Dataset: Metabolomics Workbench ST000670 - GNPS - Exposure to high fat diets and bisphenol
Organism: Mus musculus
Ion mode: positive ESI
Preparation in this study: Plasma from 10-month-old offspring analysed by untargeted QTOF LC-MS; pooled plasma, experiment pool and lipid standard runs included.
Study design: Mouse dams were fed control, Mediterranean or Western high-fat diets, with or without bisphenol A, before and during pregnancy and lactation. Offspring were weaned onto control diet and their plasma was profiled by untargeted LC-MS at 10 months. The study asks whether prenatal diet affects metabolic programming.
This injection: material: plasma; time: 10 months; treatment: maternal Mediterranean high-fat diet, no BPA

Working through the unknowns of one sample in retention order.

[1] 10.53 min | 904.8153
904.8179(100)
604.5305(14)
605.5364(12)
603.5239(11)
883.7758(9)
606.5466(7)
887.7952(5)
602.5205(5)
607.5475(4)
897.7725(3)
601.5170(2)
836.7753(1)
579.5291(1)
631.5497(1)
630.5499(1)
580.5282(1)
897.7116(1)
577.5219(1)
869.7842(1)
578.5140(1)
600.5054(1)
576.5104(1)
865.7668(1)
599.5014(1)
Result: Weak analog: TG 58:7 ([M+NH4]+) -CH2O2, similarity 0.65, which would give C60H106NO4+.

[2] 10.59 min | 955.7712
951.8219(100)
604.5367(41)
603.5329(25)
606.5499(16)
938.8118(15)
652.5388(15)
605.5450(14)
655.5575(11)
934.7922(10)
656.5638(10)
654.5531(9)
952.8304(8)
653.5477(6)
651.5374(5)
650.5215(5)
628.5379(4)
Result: Best ion formula, uncertain: C61H104NaO6+.

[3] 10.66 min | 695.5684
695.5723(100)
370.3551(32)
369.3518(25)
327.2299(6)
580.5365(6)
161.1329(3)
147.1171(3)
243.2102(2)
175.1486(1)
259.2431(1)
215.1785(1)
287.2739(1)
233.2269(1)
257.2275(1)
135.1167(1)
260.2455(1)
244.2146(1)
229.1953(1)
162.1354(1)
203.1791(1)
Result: A weak lead: CE 20:4, C47H76O2, [M+Na]+.
Annotated peaks: 147.1171 C11H15+ | 161.1329 C12H17+ | 175.1486 C13H19+ | 215.1785 C16H23+ | 243.2102 C18H27+ | 259.2431 C19H31+ | 369.3518 C27H45+ | 695.5723 C47H76NaO2+ (precursor)

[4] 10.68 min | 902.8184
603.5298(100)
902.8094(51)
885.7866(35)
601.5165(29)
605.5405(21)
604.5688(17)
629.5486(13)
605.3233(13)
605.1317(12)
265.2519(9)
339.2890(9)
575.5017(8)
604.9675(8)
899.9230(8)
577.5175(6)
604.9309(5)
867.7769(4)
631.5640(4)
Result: Ion formula C57H108NO6+; adduct and structure open.

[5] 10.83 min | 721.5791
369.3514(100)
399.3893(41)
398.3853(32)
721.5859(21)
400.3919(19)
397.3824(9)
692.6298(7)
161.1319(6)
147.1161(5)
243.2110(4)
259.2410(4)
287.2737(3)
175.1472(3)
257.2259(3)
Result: Best ion formula, uncertain: C47H77O5+.
Annotated peaks: 147.1161 C11H15+ | 161.1319 C12H17+ | 243.2110 C18H27+ | 259.2410 C19H31+ | 369.3514 C27H45+ | 397.3824 C29H49+

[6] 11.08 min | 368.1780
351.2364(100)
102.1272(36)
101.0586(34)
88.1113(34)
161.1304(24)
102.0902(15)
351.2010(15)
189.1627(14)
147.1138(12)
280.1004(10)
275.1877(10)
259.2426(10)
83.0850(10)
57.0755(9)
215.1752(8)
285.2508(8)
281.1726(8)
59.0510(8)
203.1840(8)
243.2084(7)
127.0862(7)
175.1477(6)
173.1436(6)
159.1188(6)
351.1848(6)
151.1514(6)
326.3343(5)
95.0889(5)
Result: Small ions: 102.1272 C6H16N+, 88.1113 C5H14N+, 83.0850 C6H11+.

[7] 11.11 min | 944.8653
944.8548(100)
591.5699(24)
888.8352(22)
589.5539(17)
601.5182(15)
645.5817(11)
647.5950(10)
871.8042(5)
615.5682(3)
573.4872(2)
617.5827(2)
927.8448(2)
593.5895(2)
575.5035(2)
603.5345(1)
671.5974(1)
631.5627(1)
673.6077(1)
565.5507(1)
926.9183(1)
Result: Best ion formula, uncertain: C60H114NO6+.
Annotated peaks: 573.4872 C37H65O4+ | 575.5035 C37H67O4+ | 589.5539 C39H73O3+ | 591.5699 C39H75O3+ | 601.5182 C39H69O4+ | 603.5345 C39H71O4+ | 615.5682 C41H75O3+ | 617.5827 C41H77O3+ | 631.5627 C41H75O4+ | 645.5817 C42H77O4+ | 647.5950 C42H79O4+ | 671.5974 C44H79O4+ | 871.8042 C56H105NO5+• | 888.8352 C57H110NO5+ (C3H4O lost) | 944.8548 C60H114NO6+ (precursor)

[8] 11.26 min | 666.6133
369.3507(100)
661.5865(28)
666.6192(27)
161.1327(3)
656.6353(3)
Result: Formula candidates: C45H80NO2+ (score 0.19, explains 45%).

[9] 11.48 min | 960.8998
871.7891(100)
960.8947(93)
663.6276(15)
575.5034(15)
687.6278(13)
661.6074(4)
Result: Best ion formula, uncertain: C61H118NO6+.

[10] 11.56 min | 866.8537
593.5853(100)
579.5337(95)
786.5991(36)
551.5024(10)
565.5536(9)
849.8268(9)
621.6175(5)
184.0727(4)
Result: Best ion formula, uncertain: C55H112NO5+.

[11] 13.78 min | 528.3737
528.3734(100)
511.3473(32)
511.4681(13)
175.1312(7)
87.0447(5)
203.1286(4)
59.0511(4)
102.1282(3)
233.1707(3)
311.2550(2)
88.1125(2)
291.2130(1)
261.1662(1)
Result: Best ion formula, uncertain: C25H54NO10+. The call may need more than this one scan.
Annotated peaks: 87.0447 C4H7O2+ | 203.1286 C10H19O4+ | 511.3473 C25H51O10+ (NH3 lost) | 528.3734 C25H54NO10+ (precursor)

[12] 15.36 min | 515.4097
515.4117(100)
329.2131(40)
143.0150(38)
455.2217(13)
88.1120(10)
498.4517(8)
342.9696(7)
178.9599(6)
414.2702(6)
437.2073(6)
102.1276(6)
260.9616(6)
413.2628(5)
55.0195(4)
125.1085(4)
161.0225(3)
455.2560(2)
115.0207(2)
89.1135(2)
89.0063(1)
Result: Small ions: 102.1276 C6H16N+, 88.1120 C5H14N+.

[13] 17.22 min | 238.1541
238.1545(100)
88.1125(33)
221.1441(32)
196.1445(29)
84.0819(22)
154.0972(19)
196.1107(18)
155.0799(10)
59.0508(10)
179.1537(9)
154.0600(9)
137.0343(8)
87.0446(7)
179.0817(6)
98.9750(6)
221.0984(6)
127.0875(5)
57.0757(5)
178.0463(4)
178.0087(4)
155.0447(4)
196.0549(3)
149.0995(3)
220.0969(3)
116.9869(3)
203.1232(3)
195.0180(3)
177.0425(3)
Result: Mass differences fit C2H2O to 196.1445, C3H9N to 179.0817. Small ions: 127.0875 C6H11N2O+, 88.1125 C5H14N+, 87.0446 C4H7O2+.

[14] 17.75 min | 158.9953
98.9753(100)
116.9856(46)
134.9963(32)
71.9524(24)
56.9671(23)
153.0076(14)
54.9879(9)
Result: Reads as inorganic or metal-containing ion.

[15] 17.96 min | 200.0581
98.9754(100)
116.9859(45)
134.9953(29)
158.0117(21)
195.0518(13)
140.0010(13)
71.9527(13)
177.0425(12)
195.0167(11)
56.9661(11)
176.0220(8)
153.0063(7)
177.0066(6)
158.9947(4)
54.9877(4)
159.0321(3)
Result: Probably not a sample metabolite as such: calcium adduct ion, CaC7H14NO3+.
